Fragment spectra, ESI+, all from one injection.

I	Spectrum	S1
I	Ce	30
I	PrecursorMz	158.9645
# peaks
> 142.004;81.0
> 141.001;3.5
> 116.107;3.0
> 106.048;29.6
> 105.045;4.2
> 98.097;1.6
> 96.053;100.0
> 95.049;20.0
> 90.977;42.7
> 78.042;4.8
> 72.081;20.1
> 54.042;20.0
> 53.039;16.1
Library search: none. No formula scored well. The spectrum may be mixed. Retention time: 479 s.

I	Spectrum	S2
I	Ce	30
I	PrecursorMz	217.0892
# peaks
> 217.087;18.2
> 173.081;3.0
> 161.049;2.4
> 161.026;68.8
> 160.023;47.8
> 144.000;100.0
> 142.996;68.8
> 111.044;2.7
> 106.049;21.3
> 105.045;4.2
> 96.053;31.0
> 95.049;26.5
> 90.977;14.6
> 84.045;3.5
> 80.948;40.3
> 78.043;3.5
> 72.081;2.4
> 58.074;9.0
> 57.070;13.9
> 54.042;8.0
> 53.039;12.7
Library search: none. No formula scored well. Precursor loses C4H8 to 161.026. Fragments with one fitting formula: 95.049 C6H7O+, 57.070 C4H9+, 53.039 C4H5+. Retention time: 484 s.

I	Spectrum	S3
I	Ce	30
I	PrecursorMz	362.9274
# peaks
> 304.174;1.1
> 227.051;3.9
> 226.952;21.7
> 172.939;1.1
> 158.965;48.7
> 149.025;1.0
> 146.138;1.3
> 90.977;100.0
Likely inorganic or metal-containing ion. Retention time: 479 s.

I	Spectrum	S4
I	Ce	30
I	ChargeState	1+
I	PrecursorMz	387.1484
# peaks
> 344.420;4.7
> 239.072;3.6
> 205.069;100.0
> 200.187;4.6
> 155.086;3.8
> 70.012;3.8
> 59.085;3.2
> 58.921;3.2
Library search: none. Candidate ion formulas, none certain: C18H27O7S+ 0.11. Retention time: 479 s.

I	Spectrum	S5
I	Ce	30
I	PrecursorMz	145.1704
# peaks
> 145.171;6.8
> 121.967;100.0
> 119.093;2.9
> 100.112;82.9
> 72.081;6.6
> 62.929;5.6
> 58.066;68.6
Ion C8H21N2+, likely [M+H]+ of C8H20N2; structure open. Class: Organonitrogen compounds. Retention time: 482 s.
Assigned peaks: m/z 58.066 C3H8N+; m/z 72.081 C4H10N+; m/z 100.112 C6H14N+; m/z 145.171 precursor
Structure candidates for C8H20N2 [M+H]+, most likely first: 1-N,1-N,3-N,3-N-tetramethylbutane-1,3-diamine, CC(CCN(C)C)N(C)C: 12%; 1-N,3-N-diethylbutane-1,3-diamine, CCNCCC(C)NCC: 3%; other: 85%

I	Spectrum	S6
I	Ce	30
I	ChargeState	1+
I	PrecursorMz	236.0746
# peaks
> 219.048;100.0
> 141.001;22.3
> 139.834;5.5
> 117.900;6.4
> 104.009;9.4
Tentative composition C12H14NO2S+. Retention time: 487 s.
Assigned peaks: m/z 141.001 C6H5O2S+; m/z 219.048 C12H11O2S+

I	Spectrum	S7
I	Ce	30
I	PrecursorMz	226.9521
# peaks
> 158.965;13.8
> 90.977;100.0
Probably not a sample metabolite as such: salt cluster ion, C3HO4F3Na3+. Retention time: 482 s.

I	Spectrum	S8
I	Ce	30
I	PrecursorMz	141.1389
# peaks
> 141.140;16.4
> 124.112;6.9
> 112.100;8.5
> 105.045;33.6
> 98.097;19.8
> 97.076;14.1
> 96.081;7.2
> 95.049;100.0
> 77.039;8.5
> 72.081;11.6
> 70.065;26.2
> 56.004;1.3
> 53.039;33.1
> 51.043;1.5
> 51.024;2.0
Ion C8H17N2+, likely [M+H]+ of C8H16N2; structure open. The spectrum may be mixed. Retention time: 477 s.

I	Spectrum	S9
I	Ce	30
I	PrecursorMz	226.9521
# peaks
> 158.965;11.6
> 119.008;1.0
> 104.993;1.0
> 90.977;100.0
Probably not a sample metabolite as such: salt cluster ion, C3HO4F3Na3+. Retention time: 478 s.

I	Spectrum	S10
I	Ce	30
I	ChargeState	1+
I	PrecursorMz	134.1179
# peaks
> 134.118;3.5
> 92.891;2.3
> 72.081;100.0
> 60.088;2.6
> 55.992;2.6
Ion C6H16NO2+, likely [M+H]+ of C6H15NO2; structure open. Retention time: 485 s.
Assigned peaks: m/z 72.081 C4H10N+; m/z 134.118 precursor
Structure candidates for C6H15NO2 [M+H]+, most likely first: 2-(2-(Dimethylamino)ethoxy)ethanol, CN(C)CCOCCO: 24%; 2-(3-amino-2-methylpropoxy)ethanol, CC(CN)COCCO: 3%; other: 73%

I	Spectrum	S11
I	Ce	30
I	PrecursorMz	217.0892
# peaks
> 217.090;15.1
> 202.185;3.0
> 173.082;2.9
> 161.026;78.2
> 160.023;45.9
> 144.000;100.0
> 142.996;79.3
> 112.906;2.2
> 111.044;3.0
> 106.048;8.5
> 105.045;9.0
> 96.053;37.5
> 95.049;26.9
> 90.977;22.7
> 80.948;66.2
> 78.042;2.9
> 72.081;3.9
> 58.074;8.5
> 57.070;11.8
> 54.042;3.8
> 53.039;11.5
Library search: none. No formula scored well. Precursor loses C4H8 to 161.026. Fragments with one fitting formula: 95.049 C6H7O+, 57.070 C4H9+, 53.039 C4H5+. Retention time: 480 s.

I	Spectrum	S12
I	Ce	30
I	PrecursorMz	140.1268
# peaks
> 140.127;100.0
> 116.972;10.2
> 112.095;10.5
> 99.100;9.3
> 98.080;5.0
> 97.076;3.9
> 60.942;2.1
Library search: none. No formula scored well. Precursor loses C2H4 to 112.095, C3H6 to 98.080. Retention time: 485 s.

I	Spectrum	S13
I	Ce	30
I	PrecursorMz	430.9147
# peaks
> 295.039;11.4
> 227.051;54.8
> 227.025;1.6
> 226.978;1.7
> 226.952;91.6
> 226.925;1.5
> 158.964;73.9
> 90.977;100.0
Probably not a sample metabolite as such: salt cluster ion, C6H6O12Na7+. Retention time: 476 s.

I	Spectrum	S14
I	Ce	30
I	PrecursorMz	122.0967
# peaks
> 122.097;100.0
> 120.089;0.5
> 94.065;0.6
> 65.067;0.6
Ion C8H12N+, likely [M+H]+ of C8H11N; structure open. Retention time: 484 s.

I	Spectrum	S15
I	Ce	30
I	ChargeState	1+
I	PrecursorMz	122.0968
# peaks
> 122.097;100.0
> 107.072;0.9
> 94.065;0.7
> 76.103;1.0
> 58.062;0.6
Ion C8H12N+, likely [M+H]+ of C8H11N; structure open. Retention time: 480 s.
Assigned peaks: m/z 94.065 C6H8N+; m/z 107.072 C7H9N+•; m/z 122.097 precursor
Structure candidates for C8H11N [M+H]+, most likely first: 5-Ethyl-2-methylpyridine, CCc1ccc(C)nc1: 20%; 2,4,6-Trimethylpyridine, Cc1cc(C)nc(C)c1: 10%; 2-Ethyl-5-methylpyridine, CCc1ccc(C)cn1: 9%; other: 61%

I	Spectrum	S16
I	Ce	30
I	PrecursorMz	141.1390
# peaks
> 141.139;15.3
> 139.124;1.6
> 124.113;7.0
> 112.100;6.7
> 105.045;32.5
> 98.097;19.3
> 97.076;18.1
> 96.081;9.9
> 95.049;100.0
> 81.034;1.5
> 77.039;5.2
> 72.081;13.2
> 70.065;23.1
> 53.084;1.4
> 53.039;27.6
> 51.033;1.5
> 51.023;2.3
Ion C8H17N2+, likely [M+H]+ of C8H16N2; structure open. Much of the strong signal is not assigned to this ion. The spectrum may be mixed. Retention time: 484 s.

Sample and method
Sample origin: Homo sapiens
Mass spectrometer: Thermo Q Exactive Plus Orbitrap
Study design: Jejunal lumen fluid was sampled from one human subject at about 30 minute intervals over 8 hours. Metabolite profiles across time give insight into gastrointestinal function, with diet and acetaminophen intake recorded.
Method: HILIC, positive mode
Time: time point 6
Material: jejunum lumen supernatant
Sample metadata: factor: Time point 6
Project: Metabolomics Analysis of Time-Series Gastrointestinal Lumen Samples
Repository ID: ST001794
